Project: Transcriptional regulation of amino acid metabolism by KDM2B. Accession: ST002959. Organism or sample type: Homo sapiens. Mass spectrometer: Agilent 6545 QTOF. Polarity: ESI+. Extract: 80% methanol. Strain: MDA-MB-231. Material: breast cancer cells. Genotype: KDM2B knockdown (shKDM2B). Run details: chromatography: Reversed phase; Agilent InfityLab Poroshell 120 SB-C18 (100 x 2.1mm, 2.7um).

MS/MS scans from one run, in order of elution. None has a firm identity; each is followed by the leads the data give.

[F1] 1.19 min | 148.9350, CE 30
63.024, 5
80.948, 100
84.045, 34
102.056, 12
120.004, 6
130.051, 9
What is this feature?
No confident formula. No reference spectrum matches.

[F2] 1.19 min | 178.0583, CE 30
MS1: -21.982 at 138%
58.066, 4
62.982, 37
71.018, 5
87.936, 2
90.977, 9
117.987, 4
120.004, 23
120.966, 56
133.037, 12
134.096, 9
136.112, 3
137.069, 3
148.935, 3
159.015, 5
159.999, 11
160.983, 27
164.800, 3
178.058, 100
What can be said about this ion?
Ion formula C6H9N3NaO2+; adduct and structure open.

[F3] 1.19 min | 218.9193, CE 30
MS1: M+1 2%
80.949, 6
82.946, 100 CHCl2+
90.977, 32
98.919, 1
144.102, 1
What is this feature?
Ion formula probably C3HCl2F3NaO2+.
Candidates for C3HCl2F3O2 [M+Na]+, with the chance of each: dichloromethyl 2,2,2-trifluoroacetate, O=C(OC(Cl)Cl)C(F)(F)F, p=0.36; not listed, p=0.64

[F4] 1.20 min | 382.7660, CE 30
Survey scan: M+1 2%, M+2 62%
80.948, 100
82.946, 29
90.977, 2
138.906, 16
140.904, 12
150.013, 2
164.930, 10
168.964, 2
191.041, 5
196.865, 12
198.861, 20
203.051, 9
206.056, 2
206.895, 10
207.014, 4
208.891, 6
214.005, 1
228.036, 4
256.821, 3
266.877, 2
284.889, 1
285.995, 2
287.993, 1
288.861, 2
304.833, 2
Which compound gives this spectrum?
Reads as inorganic or metal-containing ion.

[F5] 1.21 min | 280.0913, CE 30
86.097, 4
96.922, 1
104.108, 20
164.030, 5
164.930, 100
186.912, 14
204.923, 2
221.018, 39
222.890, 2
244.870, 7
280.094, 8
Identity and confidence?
Ion formula C8H20NNaO6P+; adduct and structure open. Some main peaks are unassigned, so the spectrum may be mixed. The spectrum may be mixed.

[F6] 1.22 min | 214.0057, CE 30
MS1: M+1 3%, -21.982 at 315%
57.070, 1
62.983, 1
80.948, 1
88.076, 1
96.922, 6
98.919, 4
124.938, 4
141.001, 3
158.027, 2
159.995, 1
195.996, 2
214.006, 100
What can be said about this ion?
Neutral losses: H2O to 195.996. No confident formula. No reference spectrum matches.

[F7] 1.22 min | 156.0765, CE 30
58.066, 35 C3H8N+ loss of C3H2N2O2
67.055, 1
69.071, 2
80.948, 19
81.071, 4
83.061, 2
93.071, 1
95.061, 5 C5H7N2+ loss of CH3NO2
96.922, 5
98.919, 6
110.072, 100 C5H8N3+ histidine immonium
111.075, 2
124.938, 2
137.133, 2
140.144, 19
156.076, 38 C6H10N3O2+ (precursor)
What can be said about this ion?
Likely histidine, NC(Cc1c[nH]cn1)C(=O)O (C6H9N3O2, [M+H]+). Likely class: Carboxylic acids and derivatives.
Candidates for C6H9N3O2 [M+H]+, with the chance of each: histidine, NC(Cc1c[nH]cn1)C(=O)O, p=0.71; 2-(2-amino-1H-imidazol-5-yl)propanoic acid, CC(C(=O)O)c1cnc(N)[nH]1, p=0.04; not listed, p=0.25

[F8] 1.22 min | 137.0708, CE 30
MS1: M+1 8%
92.050, 1 C6H6N+ loss of CH3NO
94.066, 4 C6H8N+ loss of HNCO
137.071, 100 C7H9N2O+ (precursor)
Which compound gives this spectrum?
Ion formula C7H9N2O+; adduct and structure open.

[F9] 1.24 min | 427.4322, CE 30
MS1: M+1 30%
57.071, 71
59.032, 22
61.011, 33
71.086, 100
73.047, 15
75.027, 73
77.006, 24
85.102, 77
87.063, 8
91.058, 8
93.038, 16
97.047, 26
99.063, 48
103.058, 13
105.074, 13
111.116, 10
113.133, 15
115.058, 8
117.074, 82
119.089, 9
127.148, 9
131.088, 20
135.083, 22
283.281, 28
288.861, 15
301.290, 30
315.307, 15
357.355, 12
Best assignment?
Low-mass fragments fit 127.148 C9H19+, 113.133 C8H17+, 85.102 C6H13+, 71.086 C5H11+. No confident formula. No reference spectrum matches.

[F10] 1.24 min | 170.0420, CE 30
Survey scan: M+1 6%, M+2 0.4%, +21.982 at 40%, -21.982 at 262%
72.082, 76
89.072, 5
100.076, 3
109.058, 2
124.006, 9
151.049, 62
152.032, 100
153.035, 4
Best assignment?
Likely glutamic acid, NC(CCC(=O)O)C(=O)O (C5H9NO4, [M+Na]+).

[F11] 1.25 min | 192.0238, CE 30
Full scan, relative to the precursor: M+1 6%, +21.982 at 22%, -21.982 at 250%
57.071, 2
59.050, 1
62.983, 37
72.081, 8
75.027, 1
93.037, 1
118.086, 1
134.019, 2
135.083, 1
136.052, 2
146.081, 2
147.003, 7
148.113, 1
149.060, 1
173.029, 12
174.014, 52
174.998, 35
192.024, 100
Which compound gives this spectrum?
Neutral losses: NH3 to 174.998, H2O to 174.014, CH3NO to 147.003, C5H7NO3 to 62.983. No confident formula. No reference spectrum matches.

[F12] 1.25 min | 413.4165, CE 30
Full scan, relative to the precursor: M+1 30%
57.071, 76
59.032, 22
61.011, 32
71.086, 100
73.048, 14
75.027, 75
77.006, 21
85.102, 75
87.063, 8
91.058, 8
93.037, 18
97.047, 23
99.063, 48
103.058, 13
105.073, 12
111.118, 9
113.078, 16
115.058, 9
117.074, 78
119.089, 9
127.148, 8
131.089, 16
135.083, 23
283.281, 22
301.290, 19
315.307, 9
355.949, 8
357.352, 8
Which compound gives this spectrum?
Low-mass fragments fit 127.148 C9H19+, 111.118 C8H15+, 85.102 C6H13+, 71.086 C5H11+. No confident formula. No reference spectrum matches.

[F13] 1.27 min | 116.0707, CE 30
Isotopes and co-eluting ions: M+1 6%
70.066, 100 C4H8N+ loss of CH2O2
71.069, 3
116.071, 38 C5H10NO2+ (precursor)
What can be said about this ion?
Ion formula C5H10NO2+; adduct and structure open. Possibly formed in the source.

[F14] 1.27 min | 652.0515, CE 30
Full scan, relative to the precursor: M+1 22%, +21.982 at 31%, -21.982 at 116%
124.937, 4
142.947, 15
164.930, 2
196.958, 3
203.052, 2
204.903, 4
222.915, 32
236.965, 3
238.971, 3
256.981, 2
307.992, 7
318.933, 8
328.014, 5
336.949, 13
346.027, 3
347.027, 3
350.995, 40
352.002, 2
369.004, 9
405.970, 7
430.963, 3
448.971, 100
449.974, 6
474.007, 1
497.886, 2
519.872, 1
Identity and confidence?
Reads as inorganic or metal-containing ion.

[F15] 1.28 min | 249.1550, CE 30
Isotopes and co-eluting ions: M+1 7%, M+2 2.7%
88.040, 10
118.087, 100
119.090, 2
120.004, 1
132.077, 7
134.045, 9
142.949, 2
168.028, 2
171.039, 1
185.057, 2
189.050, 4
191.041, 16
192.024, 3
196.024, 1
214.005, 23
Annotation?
Low-mass fragments fit 118.087 C5H12NO2+, 88.040 C3H6NO2+. Candidate ion formulas, none certain: C9H21N4O4+, score 0.32. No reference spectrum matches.

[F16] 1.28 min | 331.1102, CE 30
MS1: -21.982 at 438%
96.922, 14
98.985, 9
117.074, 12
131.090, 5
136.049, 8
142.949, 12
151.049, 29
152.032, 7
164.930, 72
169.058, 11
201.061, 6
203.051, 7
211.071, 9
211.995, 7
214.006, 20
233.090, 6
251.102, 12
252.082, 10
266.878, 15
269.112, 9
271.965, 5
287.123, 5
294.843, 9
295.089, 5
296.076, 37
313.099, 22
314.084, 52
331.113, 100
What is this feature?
Ion formula C11H20N2NaO8+; adduct and structure open. Another ion of the same compound would help confirm this.

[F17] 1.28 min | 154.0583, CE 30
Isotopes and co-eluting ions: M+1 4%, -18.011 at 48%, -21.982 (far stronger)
81.071, 1
90.904, 2
96.922, 2
122.930, 2
136.049, 100 C4H7N3NaO+ loss of H2O
137.053, 2
140.940, 2
154.060, 7 C4H9N3NaO2+ (precursor)
What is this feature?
Likely Creatine, CN(CC(=O)O)C(=N)N (C4H9N3O2, [M+Na]+). Likely class: Carboxylic acids and derivatives.
Candidates for C4H9N3O2 [M+Na]+, with the chance of each: Creatine, CN(CC(=O)O)C(=N)N, p=0.78; 2-carbamimidamidopropanoic acid, CC(NC(=N)N)C(=O)O, p=0.05; not listed, p=0.17

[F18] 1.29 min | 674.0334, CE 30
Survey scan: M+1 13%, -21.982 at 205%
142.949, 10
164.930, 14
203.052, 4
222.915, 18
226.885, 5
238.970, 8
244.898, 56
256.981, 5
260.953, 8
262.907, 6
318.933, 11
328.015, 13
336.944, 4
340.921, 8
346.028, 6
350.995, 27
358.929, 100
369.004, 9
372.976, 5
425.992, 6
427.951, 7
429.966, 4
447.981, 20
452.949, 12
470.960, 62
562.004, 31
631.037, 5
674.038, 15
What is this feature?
Reads as inorganic or metal-containing ion.

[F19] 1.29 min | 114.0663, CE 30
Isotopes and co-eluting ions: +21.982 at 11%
68.050, 2
72.045, 1 C3H6NO+ loss of CH2N2
80.874, 1
86.072, 10 C3H8N3+ loss of CO
114.067, 100 C4H8N3O+ (precursor)
Which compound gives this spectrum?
Ion formula probably C4H8N3O+. Possibly formed in the source.
